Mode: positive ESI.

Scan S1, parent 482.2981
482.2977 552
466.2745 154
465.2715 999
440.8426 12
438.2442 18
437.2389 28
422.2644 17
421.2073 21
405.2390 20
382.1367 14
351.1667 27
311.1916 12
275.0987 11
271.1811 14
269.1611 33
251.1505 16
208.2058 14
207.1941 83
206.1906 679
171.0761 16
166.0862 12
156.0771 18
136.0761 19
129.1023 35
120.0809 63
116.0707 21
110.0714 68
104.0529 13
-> Best ion formula, uncertain: C23H40N5O6+. This spectrum alone may not be enough to confirm it. Confidence 0.74. Eluted at 3.3 min.
Assigned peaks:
  m/z 110.0714 C5H8N3+
  m/z 120.0809 C8H10N+
  m/z 206.1906 C14H24N+
  m/z 465.2715 C23H37N4O6+ (NH3 lost)
  m/z 482.2977 C23H40N5O6+ precursor

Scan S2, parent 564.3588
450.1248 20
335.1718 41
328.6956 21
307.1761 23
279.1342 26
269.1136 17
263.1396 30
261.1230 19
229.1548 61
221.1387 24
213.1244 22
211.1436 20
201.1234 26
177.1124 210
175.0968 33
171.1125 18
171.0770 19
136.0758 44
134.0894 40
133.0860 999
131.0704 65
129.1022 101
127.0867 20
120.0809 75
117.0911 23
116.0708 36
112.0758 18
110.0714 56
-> [M+NH4]+ of C24H50O13, probably dodecaethylene glycol, OCCOCCOCCOCCOCCOCCOCCOCCOCCOCCOCCOCCO. Confidence 0.86. Eluted at 2.9 min.
Assigned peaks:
  m/z 131.0704 C6H11O3+
  m/z 133.0860 C6H13O3+ (piece *CCOCCOCCO)
  m/z 177.1124 C8H17O4+ (piece *CCOCCOCCOCCO)
Chance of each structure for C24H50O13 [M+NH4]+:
  dodecaethylene glycol, OCCOCCOCCOCCOCCOCCOCCOCCOCCOCCOCCOCCO: 0.86
  something else: 0.14

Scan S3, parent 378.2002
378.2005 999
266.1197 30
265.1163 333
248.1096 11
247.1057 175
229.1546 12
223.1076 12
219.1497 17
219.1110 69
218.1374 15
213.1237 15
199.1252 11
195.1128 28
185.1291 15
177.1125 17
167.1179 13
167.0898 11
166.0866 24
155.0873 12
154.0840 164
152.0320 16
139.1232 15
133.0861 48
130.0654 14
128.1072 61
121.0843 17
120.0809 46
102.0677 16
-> Likely formula C17H29N3O5 ([M+Na]+, ion C17H29N3NaO5+). Confidence 0.87. Eluted at 3.2 min.
Assigned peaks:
  m/z 120.0809 C8H10N+
  m/z 128.1072 C7H14NO+
  m/z 130.0654 C9H8N+
  m/z 139.1232 C8H15N2+
  m/z 152.0320 C5H7NNaO3+
  m/z 154.0840 C6H13NNaO2+
  m/z 166.0866 C9H12NO2+
  m/z 185.1291 C9H17N2O2+
  m/z 195.1128 C10H15N2O2+
  m/z 213.1237 C10H17N2O3+
  m/z 219.1110 C10H16N2NaO2+
  m/z 219.1497 C13H19N2O+
  m/z 247.1057 C11H16N2NaO3+
  m/z 265.1163 C11H18N2NaO4+
  m/z 378.2005 C17H29N3NaO5+ precursor

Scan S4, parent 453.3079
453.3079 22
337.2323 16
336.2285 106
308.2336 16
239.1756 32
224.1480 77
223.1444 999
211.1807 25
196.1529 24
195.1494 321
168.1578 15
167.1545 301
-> Likely formula C23H40N4O5 ([M+H]+, ion C23H41N4O5+). Confidence 0.73. Eluted at 3.3 min.
Assigned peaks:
  m/z 167.1545 C10H19N2+
  m/z 195.1494 C11H19N2O+
  m/z 223.1444 C12H19N2O2+
  m/z 336.2285 C18H30N3O3+
  m/z 453.3079 C23H41N4O5+ precursor

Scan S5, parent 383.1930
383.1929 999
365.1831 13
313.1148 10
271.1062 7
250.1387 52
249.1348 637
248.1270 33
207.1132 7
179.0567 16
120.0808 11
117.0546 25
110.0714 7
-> Formula candidates: C17H27N4O6+, score 0.46. Eluted at 3.2 min.

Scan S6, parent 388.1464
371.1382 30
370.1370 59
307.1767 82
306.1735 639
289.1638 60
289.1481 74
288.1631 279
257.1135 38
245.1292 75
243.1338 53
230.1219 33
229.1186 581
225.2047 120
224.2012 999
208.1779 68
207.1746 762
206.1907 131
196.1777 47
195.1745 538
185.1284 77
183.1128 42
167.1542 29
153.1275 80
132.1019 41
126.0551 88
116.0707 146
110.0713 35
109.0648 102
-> Fragments with one fitting formula: 153.1275 C10H17O+, 126.0551 C6H8NO2+, 116.0707 C5H10NO2+, 109.0648 C7H9O+. Eluted at 3.2 min.

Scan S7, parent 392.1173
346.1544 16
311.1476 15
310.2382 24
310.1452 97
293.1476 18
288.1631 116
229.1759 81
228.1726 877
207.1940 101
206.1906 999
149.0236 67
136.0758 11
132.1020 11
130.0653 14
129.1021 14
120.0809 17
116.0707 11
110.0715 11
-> Best ion formula, uncertain: C14H27NNaO6S2+. Confidence 0.55. Eluted at 3.0 min.
Assigned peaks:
  m/z 149.0236 C8H5O3+
  m/z 206.1906 C14H24N+
  m/z 288.1631 C14H26NO3S+
  m/z 310.1452 C14H25NNaO3S+ (H2O3S lost)

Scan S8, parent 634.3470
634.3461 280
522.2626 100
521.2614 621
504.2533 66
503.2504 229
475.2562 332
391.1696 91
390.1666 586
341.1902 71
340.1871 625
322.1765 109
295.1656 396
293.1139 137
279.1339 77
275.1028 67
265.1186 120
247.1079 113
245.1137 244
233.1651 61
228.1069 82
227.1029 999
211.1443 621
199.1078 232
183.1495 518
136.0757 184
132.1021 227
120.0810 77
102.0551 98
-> Tentatively CCC(C)C(NC(=O)C(Cc1ccc(O)cc1)NC(=O)C(CC(C)C)NC(=O)C1CCCN1C(=O)C(N)CCC(=O)O)C(=O)O or a related isomer (C31H47N5O9, [M+H]+). Likely class: Polypeptides. Confidence 0.51. Eluted at 3.2 min.
Assigned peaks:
  m/z 102.0551 C4H8NO2+
  m/z 120.0810 C8H10N+
  m/z 132.1021 C6H14NO2+
  m/z 136.0757 C8H10NO+
  m/z 183.1495 C10H19N2O+
  m/z 199.1078 C9H15N2O3+
  m/z 211.1443 C11H19N2O2+
  m/z 227.1029 C10H15N2O4+
  m/z 233.1651 C14H21N2O+
  m/z 245.1137 C10H17N2O5+
  m/z 247.1079 C13H15N2O3+
  m/z 265.1186 C13H17N2O4+
  m/z 275.1028 C14H15N2O4+
  m/z 279.1339 C14H19N2O4+
  m/z 293.1139 C14H17N2O5+
  m/z 295.1656 C15H23N2O4+
  m/z 322.1765 C16H24N3O4+
  m/z 340.1871 C16H26N3O5+
  m/z 390.1666 C19H24N3O6+
  m/z 475.2562 C24H35N4O6+
  m/z 503.2504 C25H35N4O7+
  m/z 521.2614 C25H37N4O8+
  m/z 634.3461 C31H48N5O9+ precursor

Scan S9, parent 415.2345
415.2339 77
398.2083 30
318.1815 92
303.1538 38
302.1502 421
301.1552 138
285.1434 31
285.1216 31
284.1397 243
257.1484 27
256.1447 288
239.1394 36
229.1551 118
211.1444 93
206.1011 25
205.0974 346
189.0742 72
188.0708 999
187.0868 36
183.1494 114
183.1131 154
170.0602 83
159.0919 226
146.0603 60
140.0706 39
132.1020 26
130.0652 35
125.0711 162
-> Tentatively CCC(C)C(NC(=O)C(Cc1c[nH]c2ccccc12)NC(=O)C1CCCN1)C(=O)O or a related isomer (C22H30N4O4, [M+H]+). Likely class: Carboxylic acids and derivatives. Confidence 0.51. Eluted at 3.3 min.
Assigned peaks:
  m/z 125.0711 C6H9N2O+
  m/z 146.0603 C9H8NO+
  m/z 159.0919 C10H11N2+
  m/z 170.0602 C11H8NO+
  m/z 183.1131 C9H15N2O2+
  m/z 183.1494 C10H19N2O+
  m/z 188.0708 C11H10NO2+
  m/z 205.0974 C11H13N2O2+
  m/z 211.1444 C11H19N2O2+
  m/z 229.1551 C11H21N2O3+
  m/z 256.1447 C15H18N3O+
  m/z 284.1397 C16H18N3O2+
  m/z 301.1552 C17H21N2O3+
  m/z 302.1502 C16H20N3O3+
  m/z 318.1815 C17H24N3O3+ (C5H7NO lost)
  m/z 415.2339 C22H31N4O4+ precursor

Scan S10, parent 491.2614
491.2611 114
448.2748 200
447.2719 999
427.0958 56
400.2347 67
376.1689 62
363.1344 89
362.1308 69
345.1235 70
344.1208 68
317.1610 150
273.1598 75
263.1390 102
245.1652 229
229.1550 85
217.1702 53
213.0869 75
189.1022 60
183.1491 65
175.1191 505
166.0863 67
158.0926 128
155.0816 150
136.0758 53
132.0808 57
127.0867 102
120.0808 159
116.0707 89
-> Likely formula C23H34N6O6 ([M+H]+, ion C23H35N6O6+). Confidence 0.86. Eluted at 3.1 min.
Assigned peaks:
  m/z 116.0707 C5H10NO2+
  m/z 120.0808 C8H10N+
  m/z 127.0867 C6H11N2O+
  m/z 132.0808 C9H10N+
  m/z 136.0758 C8H10NO+
  m/z 155.0816 C7H11N2O2+
  m/z 158.0926 C6H12N3O2+
  m/z 166.0863 C9H12NO2+
  m/z 175.1191 C6H15N4O2+
  m/z 183.1491 C10H19N2O+
  m/z 189.1022 C11H13N2O+
  m/z 213.0869 C9H13N2O4+
  m/z 217.1702 C14H21N2+
  m/z 229.1550 C11H21N2O3+
  m/z 245.1652 C15H21N2O+
  m/z 263.1390 C14H19N2O3+
  m/z 273.1598 C16H21N2O2+
  m/z 317.1610 C16H21N4O3+
  m/z 400.2347 C21H30N5O3+ (C2H5NO3 lost)
  m/z 447.2719 C22H35N6O4+ (CO2 lost)
  m/z 491.2611 C23H35N6O6+ precursor

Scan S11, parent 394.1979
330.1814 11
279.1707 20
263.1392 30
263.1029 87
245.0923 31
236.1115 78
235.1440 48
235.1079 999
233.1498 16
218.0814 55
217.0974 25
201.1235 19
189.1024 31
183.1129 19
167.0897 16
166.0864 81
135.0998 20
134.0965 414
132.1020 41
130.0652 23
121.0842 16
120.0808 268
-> Likely formula C19H27N3O6 ([M+H]+, ion C19H28N3O6+). Confidence 0.97. Eluted at 3.1 min.
Assigned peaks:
  m/z 120.0808 C8H10N+
  m/z 132.1020 C6H14NO2+
  m/z 134.0965 C9H12N+
  m/z 166.0864 C9H12NO2+
  m/z 218.0814 C12H12NO3+
  m/z 235.1079 C12H15N2O3+
  m/z 235.1440 C13H19N2O2+
  m/z 263.1029 C13H15N2O4+
Chance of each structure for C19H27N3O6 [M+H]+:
  Asp-Phe-Leu, CC(C)CC(NC(=O)C(Cc1ccccc1)NC(=O)C(N)CC(=O)O)C(=O)O: 0.11
  Asp-Phe-Ile, CCC(C)C(NC(=O)C(Cc1ccccc1)NC(=O)C(N)CC(=O)O)C(=O)O: 0.08
  something else: 0.81

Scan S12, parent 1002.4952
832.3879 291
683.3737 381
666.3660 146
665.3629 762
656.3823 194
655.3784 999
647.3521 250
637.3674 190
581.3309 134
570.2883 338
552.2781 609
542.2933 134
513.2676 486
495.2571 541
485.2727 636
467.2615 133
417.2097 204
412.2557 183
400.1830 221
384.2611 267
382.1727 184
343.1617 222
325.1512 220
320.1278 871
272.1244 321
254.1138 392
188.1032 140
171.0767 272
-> Best ion formula, uncertain: C42H72N11O15S+. Confidence 0.51. Eluted at 3.1 min.
Assigned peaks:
  m/z 171.0767 C7H11N2O3+
  m/z 188.1032 C7H14N3O3+

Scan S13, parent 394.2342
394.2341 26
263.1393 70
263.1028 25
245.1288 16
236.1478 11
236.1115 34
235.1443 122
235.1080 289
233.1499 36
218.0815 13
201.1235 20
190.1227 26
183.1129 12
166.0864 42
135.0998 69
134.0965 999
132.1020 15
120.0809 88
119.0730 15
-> Likely formula C20H31N3O5 ([M+H]+, ion C20H32N3O5+). Confidence 0.71. Eluted at 3.1 min.
Assigned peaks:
  m/z 120.0809 C8H10N+
  m/z 134.0965 C9H12N+
  m/z 166.0864 C9H12NO2+
  m/z 235.1080 C12H15N2O3+
  m/z 235.1443 C13H19N2O2+
  m/z 263.1393 C14H19N2O3+
  m/z 394.2341 C20H32N3O5+ precursor

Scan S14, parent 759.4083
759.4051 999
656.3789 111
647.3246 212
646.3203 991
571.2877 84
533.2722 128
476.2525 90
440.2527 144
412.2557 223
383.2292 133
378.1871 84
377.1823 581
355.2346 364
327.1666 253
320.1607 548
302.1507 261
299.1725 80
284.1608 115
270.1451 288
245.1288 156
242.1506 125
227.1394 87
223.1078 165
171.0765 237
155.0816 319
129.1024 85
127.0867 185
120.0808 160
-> Fragments with one fitting formula: 171.0765 C7H11N2O3+, 155.0816 C7H11N2O2+, 127.0867 C6H11N2O+, 120.0808 C8H10N+. Possible markers: 120.0808 (phenylalanine immonium). Eluted at 3.2 min.

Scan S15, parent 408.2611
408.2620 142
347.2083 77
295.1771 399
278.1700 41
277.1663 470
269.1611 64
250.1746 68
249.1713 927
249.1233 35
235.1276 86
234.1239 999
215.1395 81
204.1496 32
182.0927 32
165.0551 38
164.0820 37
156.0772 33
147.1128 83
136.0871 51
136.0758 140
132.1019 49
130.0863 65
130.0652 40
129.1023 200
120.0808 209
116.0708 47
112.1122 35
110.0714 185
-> Likely formula C20H33N5O4 ([M+H]+, ion C20H34N5O4+). Confidence 0.85. Eluted at 2.8 min.
Assigned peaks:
  m/z 110.0714 C5H8N3+
  m/z 116.0708 C5H10NO2+
  m/z 120.0808 C8H10N+
  m/z 130.0652 C9H8N+
  m/z 130.0863 C6H12NO2+
  m/z 132.1019 C6H14NO2+
  m/z 136.0758 C8H10NO+
  m/z 136.0871 C7H10N3+
  m/z 147.1128 C6H15N2O2+
  m/z 215.1395 C10H19N2O3+
  m/z 234.1239 C12H16N3O2+
  m/z 249.1713 C13H21N4O+
  m/z 269.1611 C12H21N4O3+
  m/z 277.1663 C14H21N4O2+
  m/z 295.1771 C14H23N4O3+
  m/z 347.2083 C18H27N4O3+ (C2H7NO lost)
  m/z 408.2620 C20H34N5O4+ precursor

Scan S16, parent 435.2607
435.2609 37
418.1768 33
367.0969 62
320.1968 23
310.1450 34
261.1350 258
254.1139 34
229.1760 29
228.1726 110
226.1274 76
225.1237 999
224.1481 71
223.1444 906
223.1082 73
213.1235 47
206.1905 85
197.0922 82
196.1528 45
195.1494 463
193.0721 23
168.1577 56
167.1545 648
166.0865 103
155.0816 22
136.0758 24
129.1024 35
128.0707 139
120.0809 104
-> Likely formula C22H34N4O5 ([M+H]+, ion C22H35N4O5+). Confidence 0.81. Eluted at 3.0 min.
Assigned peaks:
  m/z 120.0809 C8H10N+
  m/z 128.0707 C6H10NO2+
  m/z 166.0865 C9H12NO2+
  m/z 167.1545 C10H19N2+
  m/z 195.1494 C11H19N2O+
  m/z 197.0922 C9H13N2O3+
  m/z 206.1905 C14H24N+
  m/z 213.1235 C10H17N2O3+
  m/z 223.1082 C11H15N2O3+
  m/z 223.1444 C12H19N2O2+
  m/z 225.1237 C11H17N2O3+
  m/z 261.1350 C13H17N4O2+
  m/z 435.2609 C22H35N4O5+ precursor

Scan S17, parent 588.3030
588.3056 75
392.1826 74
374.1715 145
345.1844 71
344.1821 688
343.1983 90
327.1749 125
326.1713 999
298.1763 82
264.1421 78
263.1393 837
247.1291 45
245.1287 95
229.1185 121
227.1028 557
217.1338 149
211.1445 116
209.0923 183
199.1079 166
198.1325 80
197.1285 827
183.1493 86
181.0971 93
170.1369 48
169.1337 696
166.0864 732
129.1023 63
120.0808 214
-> Likely CC(C)C(NC(=O)C1CCCN1)C(=O)NC(CCC(=O)O)C(=O)N1CCCC1C(=O)NC(Cc1ccccc1)C(=O)O or a close isomer (C29H41N5O8, [M+H]+). Confidence 0.77. Eluted at 3.1 min.
Assigned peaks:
  m/z 120.0808 C8H10N+
  m/z 166.0864 C9H12NO2+
  m/z 169.1337 C9H17N2O+
  m/z 181.0971 C9H13N2O2+
  m/z 183.1493 C10H19N2O+
  m/z 197.1285 C10H17N2O2+
  m/z 199.1079 C9H15N2O3+
  m/z 209.0923 C10H13N2O3+
  m/z 211.1445 C11H19N2O2+
  m/z 217.1338 C13H17N2O+
  m/z 227.1028 C10H15N2O4+
  m/z 229.1185 C10H17N2O4+
  m/z 245.1287 C14H17N2O2+
  m/z 247.1291 C10H19N2O5+
  m/z 263.1393 C14H19N2O3+
  m/z 298.1763 C14H24N3O4+
  m/z 326.1713 C15H24N3O5+
  m/z 343.1983 C15H27N4O5+
  m/z 344.1821 C15H26N3O6+
  m/z 374.1715 C19H24N3O5+
  m/z 392.1826 C19H26N3O6+
  m/z 588.3056 C29H42N5O8+ precursor
Chance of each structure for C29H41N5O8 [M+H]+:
  CC(C)C(NC(=O)C1CCCN1)C(=O)NC(CCC(=O)O)C(=O)N1CCCC1C(=O)NC(Cc1ccccc1)C(=O)O: 0.77
  something else: 0.23

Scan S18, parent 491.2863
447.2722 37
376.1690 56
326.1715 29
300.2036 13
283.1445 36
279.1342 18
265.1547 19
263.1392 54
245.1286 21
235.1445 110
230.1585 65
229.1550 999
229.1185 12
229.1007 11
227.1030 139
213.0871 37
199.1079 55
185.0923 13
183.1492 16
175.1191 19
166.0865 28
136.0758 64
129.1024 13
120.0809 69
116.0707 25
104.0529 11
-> Likely formula C25H38N4O6 ([M+H]+, ion C25H39N4O6+). Confidence 0.72. Eluted at 3.2 min.
Assigned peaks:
  m/z 120.0809 C8H10N+
  m/z 136.0758 C8H10NO+
  m/z 199.1079 C9H15N2O3+
  m/z 227.1030 C10H15N2O4+
  m/z 229.1550 C11H21N2O3+
  m/z 235.1445 C13H19N2O2+
  m/z 263.1392 C14H19N2O3+

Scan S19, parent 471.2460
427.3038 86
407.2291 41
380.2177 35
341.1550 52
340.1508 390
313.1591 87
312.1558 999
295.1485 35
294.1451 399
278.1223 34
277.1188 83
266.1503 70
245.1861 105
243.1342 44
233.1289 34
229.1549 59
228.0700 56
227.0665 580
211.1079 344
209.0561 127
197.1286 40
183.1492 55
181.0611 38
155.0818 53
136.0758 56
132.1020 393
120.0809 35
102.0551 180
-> Best ion formula, uncertain: C21H35N4O8+. Confidence 0.58. Eluted at 3.3 min.
Assigned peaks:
  m/z 102.0551 C4H8NO2+
  m/z 132.1020 C6H14NO2+
  m/z 136.0758 C8H10NO+
  m/z 155.0818 C7H11N2O2+
  m/z 183.1492 C10H19N2O+
  m/z 197.1286 C10H17N2O2+
  m/z 209.0561 C9H9N2O4+
  m/z 211.1079 C10H15N2O3+
  m/z 227.0665 C9H11N2O5+
  m/z 229.1549 C11H21N2O3+
  m/z 243.1342 C11H19N2O4+
  m/z 245.1861 C12H25N2O3+
  m/z 266.1503 C13H20N3O3+
  m/z 277.1188 C14H17N2O4+
  m/z 294.1451 C14H20N3O4+
  m/z 312.1558 C14H22N3O5+
  m/z 340.1508 C15H22N3O6+
  m/z 407.2291 C20H31N4O5+ (CH2O2 + H2O lost)

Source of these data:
Sample origin: Pseudomonas sp. GM25
Instrument: Q Exactive
Study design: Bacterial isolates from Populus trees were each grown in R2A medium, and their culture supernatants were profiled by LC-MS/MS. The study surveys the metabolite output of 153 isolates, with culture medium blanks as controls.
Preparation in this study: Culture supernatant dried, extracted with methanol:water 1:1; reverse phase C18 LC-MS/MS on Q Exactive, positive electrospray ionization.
Sample metadata: strain: Pseudomonas sp. GM25; method: C18 reverse phase, positive mode, Q Exactive; material: culture supernatant; extract: methanol-water (1:1); medium: R2A
Dataset: Populus trees 153 microbial isolates
Keywords: Populus tree, Plant-microbiome
